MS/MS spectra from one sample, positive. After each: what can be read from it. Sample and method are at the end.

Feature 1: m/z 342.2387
86.0970: 311 C5H12N+
87.0447: 99 C4H7O2+
89.0603: 113
103.0394: 157 C4H7O3+
107.0708: 71 C4H11O3+
117.0549: 76 C5H9O3+
163.1329: 174 C8H19O3+
183.1493: 329 C10H19N2O+
185.1649: 65 C10H21N2O+
211.1443: 171 C11H19N2O2+
229.1547: 1000 C11H21N2O3+
261.1122: 101
279.1210: 73
289.1071: 80
307.1177: 157
324.1454: 62
325.1274: 139
342.2377: 84 C17H32N3O4+ (precursor)
Interpretation: [M+H]+ of C17H31N3O4; a weak lead is diprotin A, CCC(C)C(N)C(=O)N1CCCC1C(=O)NC(C(=O)O)C(C)CC or something close to it. (p = 0.67). Elutes at 243 s.
Ranked candidates for C17H31N3O4 [M+H]+: diprotin A, CCC(C)C(N)C(=O)N1CCCC1C(=O)NC(C(=O)O)C(C)CC (33%) | Leu-Pro-Ile, CCC(C)C(NC(=O)C1CCCN1C(=O)C(N)CC(C)C)C(=O)O (7%) | Ile-Pro-Leu, CCC(C)C(N)C(=O)N1CCCC1C(=O)NC(CC(C)C)C(=O)O (6%) | none of these (54%)

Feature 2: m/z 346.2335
86.0970: 240 C5H12N+
101.0714: 148 C4H9N2O+
132.1020: 23
142.1227: 64 C8H16NO+
143.1180: 60 C7H15N2O+
187.1442: 1000 C9H19N2O2+
215.1391: 192 C10H19N2O3+
219.1013: 22
232.1101: 36
245.1864: 25
247.0969: 22
250.1204: 26
265.1073: 40
283.1176: 40
293.1019: 29
311.1121: 60
329.0382: 33
329.1223: 24
Interpretation: [M+H]+ of C16H31N3O5; a weak lead is Thr-Ile-Leu, CCC(C)C(NC(=O)C(N)C(C)O)C(=O)NC(CC(C)C)C(=O)O or something close to it. (p = 0.51). Elutes at 241 s.
Ranked candidates for C16H31N3O5 [M+H]+: Thr-Ile-Leu, CCC(C)C(NC(=O)C(N)C(C)O)C(=O)NC(CC(C)C)C(=O)O (8%) | Thr-Ile-Ile, CCC(C)C(NC(=O)C(NC(=O)C(N)C(C)O)C(C)CC)C(=O)O (5%) | Thr-Leu-Leu, CC(C)CC(NC(=O)C(CC(C)C)NC(=O)C(N)C(C)O)C(=O)O (5%) | Thr-Leu-Ile, CCC(C)C(NC(=O)C(CC(C)C)NC(=O)C(N)C(C)O)C(=O)O (4%) | none of these (78%)

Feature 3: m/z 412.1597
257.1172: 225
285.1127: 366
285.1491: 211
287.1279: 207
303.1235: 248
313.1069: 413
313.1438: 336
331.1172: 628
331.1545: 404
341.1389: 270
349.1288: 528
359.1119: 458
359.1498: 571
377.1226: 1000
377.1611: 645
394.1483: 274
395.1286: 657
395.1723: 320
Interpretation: Likely formula C19H22O9 ([M+NH4]+, ion C19H26NO9+). Elutes at 246 s.

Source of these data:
Source given for the study: environmental samples
Instrument: Q Exactive
Preparation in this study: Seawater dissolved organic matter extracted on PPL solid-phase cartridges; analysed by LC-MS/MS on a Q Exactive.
Setting: coastal survey (MBHUI)
Material: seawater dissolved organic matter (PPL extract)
Extract: PPL solid phase extraction
Title: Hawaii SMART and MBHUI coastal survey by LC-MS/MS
